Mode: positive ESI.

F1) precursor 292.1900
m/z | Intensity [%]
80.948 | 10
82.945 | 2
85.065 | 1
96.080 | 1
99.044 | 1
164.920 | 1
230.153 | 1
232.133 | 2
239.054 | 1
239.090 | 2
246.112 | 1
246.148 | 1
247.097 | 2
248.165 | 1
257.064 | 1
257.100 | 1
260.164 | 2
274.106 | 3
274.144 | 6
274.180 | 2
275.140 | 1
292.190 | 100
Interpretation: Neutral losses: H2O to 274.180, CH4O to 260.164, C2H6O to 246.148. Fragments with one fitting formula: 99.044 C5H7O2+, 96.080 C6H10N+, 85.065 C5H9O+. Retention time: 43 s.

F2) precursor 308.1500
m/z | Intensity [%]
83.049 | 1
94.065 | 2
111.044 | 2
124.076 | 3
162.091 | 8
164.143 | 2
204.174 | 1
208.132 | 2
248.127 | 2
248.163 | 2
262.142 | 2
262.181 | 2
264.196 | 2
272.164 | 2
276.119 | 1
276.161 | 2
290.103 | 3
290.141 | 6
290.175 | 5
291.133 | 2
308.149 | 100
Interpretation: Fragments with one fitting formula: 164.143 C11H18N+, 124.076 C7H10NO+, 111.044 C6H7O2+, 94.065 C6H8N+, 83.049 C5H7O+. Retention time: 39 s.

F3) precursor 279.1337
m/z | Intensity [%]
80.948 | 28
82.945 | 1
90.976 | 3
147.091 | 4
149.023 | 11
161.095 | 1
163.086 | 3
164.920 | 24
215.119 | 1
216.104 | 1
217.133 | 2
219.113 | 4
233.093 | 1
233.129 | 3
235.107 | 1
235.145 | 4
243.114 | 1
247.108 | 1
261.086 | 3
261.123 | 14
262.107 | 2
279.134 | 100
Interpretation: The ion is C14H19N2O4+. A better scan would help confirm this. Retention time: 47 s.

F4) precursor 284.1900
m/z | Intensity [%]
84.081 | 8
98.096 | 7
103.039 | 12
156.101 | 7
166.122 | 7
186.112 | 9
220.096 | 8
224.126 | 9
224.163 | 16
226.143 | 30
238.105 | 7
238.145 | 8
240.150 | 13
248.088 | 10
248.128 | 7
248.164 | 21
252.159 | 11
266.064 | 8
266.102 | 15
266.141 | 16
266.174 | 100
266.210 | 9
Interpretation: Fragments with one fitting formula: 98.096 C6H12N+, 84.081 C5H10N+. Retention time: 39 s.

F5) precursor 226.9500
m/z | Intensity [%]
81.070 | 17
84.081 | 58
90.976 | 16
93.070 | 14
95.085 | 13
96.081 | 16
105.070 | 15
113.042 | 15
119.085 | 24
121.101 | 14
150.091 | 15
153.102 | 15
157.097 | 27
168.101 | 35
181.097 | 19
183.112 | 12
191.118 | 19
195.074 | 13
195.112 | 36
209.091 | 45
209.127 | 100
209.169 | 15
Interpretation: Unknown. Retention time: 38 s.

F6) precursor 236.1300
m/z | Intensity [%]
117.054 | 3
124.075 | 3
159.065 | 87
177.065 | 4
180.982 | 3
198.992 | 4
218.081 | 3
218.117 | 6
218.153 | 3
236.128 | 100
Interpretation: Best ion formula, uncertain: C13H18NO3+. Retention time: 45 s.

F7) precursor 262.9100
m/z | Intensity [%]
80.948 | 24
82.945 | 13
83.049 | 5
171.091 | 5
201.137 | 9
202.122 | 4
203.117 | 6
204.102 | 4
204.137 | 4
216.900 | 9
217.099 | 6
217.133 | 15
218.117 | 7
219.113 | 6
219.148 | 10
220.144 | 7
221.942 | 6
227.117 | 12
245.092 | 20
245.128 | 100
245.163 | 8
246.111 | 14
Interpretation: Likely inorganic or metal-containing ion. A better scan would help confirm this. Retention time: 37 s.

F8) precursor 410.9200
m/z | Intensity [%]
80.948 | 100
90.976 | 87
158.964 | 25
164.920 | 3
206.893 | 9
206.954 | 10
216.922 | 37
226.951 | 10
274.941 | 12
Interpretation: Likely inorganic or metal-containing ion. Retention time: 35 s.
